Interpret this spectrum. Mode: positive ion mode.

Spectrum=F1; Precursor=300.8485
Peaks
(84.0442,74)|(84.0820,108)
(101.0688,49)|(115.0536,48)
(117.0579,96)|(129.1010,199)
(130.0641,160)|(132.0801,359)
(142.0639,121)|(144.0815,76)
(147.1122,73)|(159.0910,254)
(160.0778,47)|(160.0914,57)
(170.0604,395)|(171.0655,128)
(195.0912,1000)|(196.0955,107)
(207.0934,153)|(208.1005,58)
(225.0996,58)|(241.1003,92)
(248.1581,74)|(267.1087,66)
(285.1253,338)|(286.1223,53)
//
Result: By mass alone: 84.0442 C4H6NO+. Observed at 2.9 min.

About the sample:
Source given for the study: food metagenome
Mass spectrometer: maXis
Method: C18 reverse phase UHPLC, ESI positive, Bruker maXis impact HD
Material: Pizza_cheese_from_restaurant_or_fast_food_NS_as_to_type_of_crust
Extract: ethanol-water (19:1)
Setting: solid material, frozen
Food category: food_source_complex
Dataset: GFOP - Food - Beverage - Data set 1
Tags: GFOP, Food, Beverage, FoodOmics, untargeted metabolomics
